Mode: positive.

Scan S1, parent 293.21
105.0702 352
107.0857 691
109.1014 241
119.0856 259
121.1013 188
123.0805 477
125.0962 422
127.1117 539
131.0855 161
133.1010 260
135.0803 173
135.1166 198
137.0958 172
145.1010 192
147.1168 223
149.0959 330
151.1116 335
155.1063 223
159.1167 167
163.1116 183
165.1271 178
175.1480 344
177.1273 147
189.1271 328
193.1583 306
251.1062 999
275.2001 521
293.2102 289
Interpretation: Fragments with one fitting formula: 165.1271 C11H17O+, 163.1116 C11H15O+, 159.1167 C12H15+, 155.1063 C9H15O2+, 151.1116 C10H15O+, 149.0959 C10H13O+, 147.1168 C11H15+, 145.1010 C11H13+, 137.0958 C9H13O+, 135.1166 C10H15+, 135.0803 C9H11O+, 133.1010 C10H13+, 131.0855 C10H11+, 127.1117 C8H15O+, 125.0962 C8H13O+, 123.0805 C8H11O+, 119.0856 C9H11+, 109.1014 C8H13+, 107.0857 C8H11+, 105.0702 C8H9+. No confident formula. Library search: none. Eluted at 3.4 min.

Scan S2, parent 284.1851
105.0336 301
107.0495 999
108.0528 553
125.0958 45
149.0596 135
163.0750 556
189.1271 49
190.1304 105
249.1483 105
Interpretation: Fragments with one fitting formula: 107.0495 C7H7O+. No confident formula. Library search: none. Eluted at 3.4 min.

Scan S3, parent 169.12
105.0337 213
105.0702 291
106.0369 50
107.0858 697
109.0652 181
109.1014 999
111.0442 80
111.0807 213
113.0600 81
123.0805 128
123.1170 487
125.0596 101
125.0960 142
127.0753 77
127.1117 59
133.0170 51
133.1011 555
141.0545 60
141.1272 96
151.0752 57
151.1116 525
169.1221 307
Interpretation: Fragments with one fitting formula: 127.1117 C8H15O+, 125.0960 C8H13O+, 123.0805 C8H11O+, 111.0807 C7H11O+, 109.0652 C7H9O+. No confident formula. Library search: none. Eluted at 3.4 min.

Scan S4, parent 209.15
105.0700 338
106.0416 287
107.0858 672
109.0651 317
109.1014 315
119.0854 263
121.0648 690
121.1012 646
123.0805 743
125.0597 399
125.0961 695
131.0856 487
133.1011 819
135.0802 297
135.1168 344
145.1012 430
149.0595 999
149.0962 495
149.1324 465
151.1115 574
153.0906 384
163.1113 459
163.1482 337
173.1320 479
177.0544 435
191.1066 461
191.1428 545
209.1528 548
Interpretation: No confident formula. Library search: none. Eluted at 3.4 min.

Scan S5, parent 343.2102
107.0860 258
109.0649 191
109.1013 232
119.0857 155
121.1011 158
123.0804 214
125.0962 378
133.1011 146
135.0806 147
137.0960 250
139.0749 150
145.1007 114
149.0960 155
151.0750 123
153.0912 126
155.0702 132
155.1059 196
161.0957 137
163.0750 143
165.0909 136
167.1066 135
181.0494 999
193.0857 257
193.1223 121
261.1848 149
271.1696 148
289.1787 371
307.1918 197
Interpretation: Fragments with one fitting formula: 155.0702 C8H11O3+, 153.0912 C9H13O2+, 149.0960 C10H13O+, 145.1007 C11H13+, 137.0960 C9H13O+, 135.0806 C9H11O+, 133.1011 C10H13+, 125.0962 C8H13O+, 123.0804 C8H11O+, 119.0857 C9H11+, 109.1013 C8H13+, 109.0649 C7H9O+, 107.0860 C8H11+. No confident formula. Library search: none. Eluted at 3.4 min.

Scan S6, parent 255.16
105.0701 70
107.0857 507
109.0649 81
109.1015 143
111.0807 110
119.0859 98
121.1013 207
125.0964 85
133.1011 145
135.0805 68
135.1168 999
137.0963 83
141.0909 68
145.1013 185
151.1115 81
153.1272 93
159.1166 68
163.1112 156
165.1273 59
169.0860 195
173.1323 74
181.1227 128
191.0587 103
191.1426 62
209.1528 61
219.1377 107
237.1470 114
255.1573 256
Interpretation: Fragments with one fitting formula: 165.1273 C11H17O+, 153.1272 C10H17O+, 151.1115 C10H15O+, 141.0909 C8H13O2+, 137.0963 C9H13O+, 135.1168 C10H15+, 135.0805 C9H11O+, 133.1011 C10H13+, 125.0964 C8H13O+, 119.0859 C9H11+, 111.0807 C7H11O+, 109.1015 C8H13+, 109.0649 C7H9O+, 107.0857 C8H11+, 105.0701 C8H9+. No confident formula. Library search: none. Eluted at 3.4 min.

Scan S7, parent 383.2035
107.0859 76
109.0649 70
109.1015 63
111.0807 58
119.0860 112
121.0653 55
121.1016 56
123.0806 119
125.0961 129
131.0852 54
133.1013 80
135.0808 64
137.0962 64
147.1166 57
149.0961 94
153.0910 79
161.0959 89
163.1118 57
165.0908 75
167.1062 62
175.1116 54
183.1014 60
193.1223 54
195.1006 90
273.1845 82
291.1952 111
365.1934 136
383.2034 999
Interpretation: Fragments with one fitting formula: 163.1118 C11H15O+, 149.0961 C10H13O+, 147.1166 C11H15+, 137.0962 C9H13O+, 135.0808 C9H11O+, 133.1013 C10H13+, 131.0852 C10H11+, 125.0961 C8H13O+, 123.0806 C8H11O+, 121.0653 C8H9O+, 119.0860 C9H11+, 111.0807 C7H11O+, 109.1015 C8H13+, 109.0649 C7H9O+, 107.0859 C8H11+. No confident formula. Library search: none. Eluted at 3.4 min.

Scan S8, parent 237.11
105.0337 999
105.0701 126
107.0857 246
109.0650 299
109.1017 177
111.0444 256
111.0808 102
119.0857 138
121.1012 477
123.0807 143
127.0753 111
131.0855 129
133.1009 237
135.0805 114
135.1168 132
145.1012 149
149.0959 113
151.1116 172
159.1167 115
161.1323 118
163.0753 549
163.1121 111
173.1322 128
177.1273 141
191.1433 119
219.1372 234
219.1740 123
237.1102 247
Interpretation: Fragments with one fitting formula: 161.1323 C12H17+, 159.1167 C12H15+, 151.1116 C10H15O+, 149.0959 C10H13O+, 135.1168 C10H15+, 133.1009 C10H13+, 127.0753 C7H11O2+, 123.0807 C8H11O+, 111.0808 C7H11O+, 111.0444 C6H7O2+, 109.1017 C8H13+, 109.0650 C7H9O+, 107.0857 C8H11+. No confident formula. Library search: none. Eluted at 3.5 min.

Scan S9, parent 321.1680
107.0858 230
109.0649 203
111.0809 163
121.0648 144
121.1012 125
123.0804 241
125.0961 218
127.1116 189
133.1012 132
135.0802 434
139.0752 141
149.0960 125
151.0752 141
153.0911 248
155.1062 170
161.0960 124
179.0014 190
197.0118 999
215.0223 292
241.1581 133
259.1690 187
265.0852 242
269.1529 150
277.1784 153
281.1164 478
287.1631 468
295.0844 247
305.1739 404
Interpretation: Fragments with one fitting formula: 149.0960 C10H13O+, 135.0802 C9H11O+, 133.1012 C10H13+, 127.1116 C8H15O+, 125.0961 C8H13O+, 123.0804 C8H11O+, 121.0648 C8H9O+, 111.0809 C7H11O+, 109.0649 C7H9O+, 107.0858 C8H11+. No confident formula. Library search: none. Eluted at 3.4 min.

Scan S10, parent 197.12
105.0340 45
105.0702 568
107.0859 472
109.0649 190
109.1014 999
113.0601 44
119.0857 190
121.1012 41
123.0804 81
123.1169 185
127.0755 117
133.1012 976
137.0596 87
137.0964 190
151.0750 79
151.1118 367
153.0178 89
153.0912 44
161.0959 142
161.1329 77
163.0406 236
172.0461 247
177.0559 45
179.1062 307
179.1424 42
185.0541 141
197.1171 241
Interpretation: No confident formula. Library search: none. Eluted at 3.5 min.

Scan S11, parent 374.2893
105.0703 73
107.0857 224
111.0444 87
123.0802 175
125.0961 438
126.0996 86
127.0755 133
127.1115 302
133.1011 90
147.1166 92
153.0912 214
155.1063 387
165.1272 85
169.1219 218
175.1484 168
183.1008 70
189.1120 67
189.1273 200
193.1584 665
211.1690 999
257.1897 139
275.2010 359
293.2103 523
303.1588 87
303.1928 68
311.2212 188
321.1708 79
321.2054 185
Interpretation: Fragments with one fitting formula: 165.1272 C11H17O+, 155.1063 C9H15O2+, 153.0912 C9H13O2+, 147.1166 C11H15+, 133.1011 C10H13+, 127.1115 C8H15O+, 127.0755 C7H11O2+, 125.0961 C8H13O+, 123.0802 C8H11O+, 111.0444 C6H7O2+, 107.0857 C8H11+, 105.0703 C8H9+. No confident formula. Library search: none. Eluted at 3.4 min.

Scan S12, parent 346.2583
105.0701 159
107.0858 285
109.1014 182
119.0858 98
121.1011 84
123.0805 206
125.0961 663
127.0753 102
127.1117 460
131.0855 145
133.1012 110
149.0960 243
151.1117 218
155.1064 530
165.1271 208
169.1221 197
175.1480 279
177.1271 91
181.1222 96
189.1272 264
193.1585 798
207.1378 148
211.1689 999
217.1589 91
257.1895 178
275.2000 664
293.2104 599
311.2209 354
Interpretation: Fragments with one fitting formula: 169.1221 C10H17O2+, 155.1064 C9H15O2+, 133.1012 C10H13+, 131.0855 C10H11+, 127.1117 C8H15O+, 127.0753 C7H11O2+, 125.0961 C8H13O+, 123.0805 C8H11O+, 119.0858 C9H11+, 109.1014 C8H13+, 107.0858 C8H11+, 105.0701 C8H9+. No confident formula. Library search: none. Eluted at 3.4 min.

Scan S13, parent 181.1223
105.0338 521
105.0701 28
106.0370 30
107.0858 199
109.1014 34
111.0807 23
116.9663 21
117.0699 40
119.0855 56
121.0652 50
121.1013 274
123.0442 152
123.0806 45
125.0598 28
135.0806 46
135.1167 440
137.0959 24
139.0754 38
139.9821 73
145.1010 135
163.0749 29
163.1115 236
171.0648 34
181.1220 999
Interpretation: Fragments with one fitting formula: 163.1115 C11H15O+, 135.1167 C10H15+, 135.0806 C9H11O+, 125.0598 C7H9O2+, 123.0806 C8H11O+, 123.0442 C7H7O2+, 121.0652 C8H9O+, 119.0855 C9H11+, 109.1014 C8H13+, 107.0858 C8H11+, 105.0701 C8H9+. No confident formula. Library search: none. Eluted at 3.4 min.

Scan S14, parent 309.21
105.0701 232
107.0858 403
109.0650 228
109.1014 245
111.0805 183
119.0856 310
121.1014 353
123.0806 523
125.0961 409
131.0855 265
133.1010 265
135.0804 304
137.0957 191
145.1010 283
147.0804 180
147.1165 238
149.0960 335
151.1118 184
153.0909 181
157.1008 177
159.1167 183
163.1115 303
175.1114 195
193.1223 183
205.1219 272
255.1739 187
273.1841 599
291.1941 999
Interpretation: Fragments with one fitting formula: 159.1167 C12H15+, 147.1165 C11H15+, 145.1010 C11H13+, 133.1010 C10H13+, 131.0855 C10H11+, 119.0856 C9H11+, 109.1014 C8H13+, 109.0650 C7H9O+, 107.0858 C8H11+, 105.0701 C8H9+. No confident formula. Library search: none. Eluted at 3.4 min.

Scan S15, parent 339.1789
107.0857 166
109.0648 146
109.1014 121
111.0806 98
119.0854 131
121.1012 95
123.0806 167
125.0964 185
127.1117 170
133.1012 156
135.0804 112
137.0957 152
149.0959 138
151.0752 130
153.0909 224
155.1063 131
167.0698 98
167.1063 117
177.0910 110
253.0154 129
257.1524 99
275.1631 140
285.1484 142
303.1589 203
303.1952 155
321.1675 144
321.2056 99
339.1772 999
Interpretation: Fragments with one fitting formula: 155.1063 C9H15O2+, 149.0959 C10H13O+, 137.0957 C9H13O+, 135.0804 C9H11O+, 133.1012 C10H13+, 127.1117 C8H15O+, 125.0964 C8H13O+, 123.0806 C8H11O+, 119.0854 C9H11+, 111.0806 C7H11O+, 109.1014 C8H13+, 109.0648 C7H9O+, 107.0857 C8H11+. No confident formula. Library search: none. Eluted at 3.4 min.

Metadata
Organisms in the study include: Homo sapiens, Felis catus
Acquired on: qExactive
Extract: 70% methanol swab extract
Method: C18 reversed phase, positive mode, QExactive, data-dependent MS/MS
Dataset: Fermentation Festival Samples GNPS
Keywords: Fermentation
Repository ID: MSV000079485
